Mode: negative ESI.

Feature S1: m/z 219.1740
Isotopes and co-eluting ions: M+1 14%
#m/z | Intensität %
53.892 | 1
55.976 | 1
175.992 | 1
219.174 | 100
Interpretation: Tentative composition C15H23O-. Eluted at 1049 s. Energy setting: 35.

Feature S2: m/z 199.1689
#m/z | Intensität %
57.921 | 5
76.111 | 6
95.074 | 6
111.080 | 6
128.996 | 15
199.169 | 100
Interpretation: Tentative composition C12H23O2-. The spectrum may be mixed. Eluted at 180 s. Energy setting: 35.

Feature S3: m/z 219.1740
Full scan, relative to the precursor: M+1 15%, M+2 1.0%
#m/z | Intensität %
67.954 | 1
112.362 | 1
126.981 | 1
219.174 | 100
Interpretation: Tentative composition C15H23O-. This scan alone may not settle the call. Eluted at 1161 s. Energy setting: 35.

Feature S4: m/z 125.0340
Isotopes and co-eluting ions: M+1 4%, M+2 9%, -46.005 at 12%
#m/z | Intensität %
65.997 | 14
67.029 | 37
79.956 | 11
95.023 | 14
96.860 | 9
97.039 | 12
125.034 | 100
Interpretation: Precursor loses CO to 97.039, CH2O to 95.023. Eluted at 1256 s. Energy setting: 35.

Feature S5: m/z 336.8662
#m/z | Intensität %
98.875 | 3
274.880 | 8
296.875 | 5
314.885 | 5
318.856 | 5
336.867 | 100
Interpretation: Reads as inorganic or metal-containing ion. Eluted at 1148 s. Energy setting: 35.

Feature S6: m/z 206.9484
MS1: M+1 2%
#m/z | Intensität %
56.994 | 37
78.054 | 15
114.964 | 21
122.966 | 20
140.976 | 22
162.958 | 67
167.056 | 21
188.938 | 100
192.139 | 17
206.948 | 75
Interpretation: Reads as inorganic or metal-containing ion. Eluted at 725 s. Energy setting: 35.

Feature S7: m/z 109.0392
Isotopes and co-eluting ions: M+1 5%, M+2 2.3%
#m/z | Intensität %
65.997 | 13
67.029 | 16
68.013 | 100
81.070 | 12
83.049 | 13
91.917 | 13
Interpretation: Precursor loses C2H2O to 67.029. Eluted at 1210 s. Energy setting: 35.

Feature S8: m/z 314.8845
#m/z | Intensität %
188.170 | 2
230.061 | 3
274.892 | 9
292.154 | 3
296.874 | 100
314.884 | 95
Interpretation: Reads as inorganic or metal-containing ion. Eluted at 1062 s. Energy setting: 35.

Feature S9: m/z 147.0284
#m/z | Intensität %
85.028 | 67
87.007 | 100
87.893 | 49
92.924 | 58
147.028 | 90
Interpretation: Tentative composition C5H7O5-. This scan alone may not settle the call. The spectrum may be mixed. Eluted at 724 s. Energy setting: 35.

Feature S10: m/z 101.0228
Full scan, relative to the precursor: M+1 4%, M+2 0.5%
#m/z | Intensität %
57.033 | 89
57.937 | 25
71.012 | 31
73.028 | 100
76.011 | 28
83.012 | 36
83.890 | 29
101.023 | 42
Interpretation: Precursor loses H2O to 83.012, CO to 73.028, CH2O to 71.012, CO2 to 57.033. Eluted at 368 s. Energy setting: 35.

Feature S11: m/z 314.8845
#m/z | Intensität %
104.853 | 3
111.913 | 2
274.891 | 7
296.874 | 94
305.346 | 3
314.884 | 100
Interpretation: Reads as inorganic or metal-containing ion. Eluted at 1299 s. Energy setting: 35.

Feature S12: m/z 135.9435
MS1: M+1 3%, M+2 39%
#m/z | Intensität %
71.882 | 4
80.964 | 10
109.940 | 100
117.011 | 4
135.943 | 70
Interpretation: Reads as inorganic or metal-containing ion. Eluted at 179 s. Energy setting: 35.

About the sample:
Organism: Mus musculus
Mass spectrometer: Thermo Q Exactive Orbitrap
Study design: Atlas of fetal mouse metabolism during mid-to-late gestation in normal and diabetic (Akita) pregnancy using 13C-glucose infusion. Fetal tissues were harvested at several embryonic days and infusion time points. This dataset covers placenta samples from wild type and Akita dams.
Run details: genotype: Akita (diabetic dam); method: HILIC, polarity switching, 13C-glucose tracing; material: placenta; chromatography: HILIC; SeQuant ZIC-HILIC (150 x 2.1mm,5um)
Dataset: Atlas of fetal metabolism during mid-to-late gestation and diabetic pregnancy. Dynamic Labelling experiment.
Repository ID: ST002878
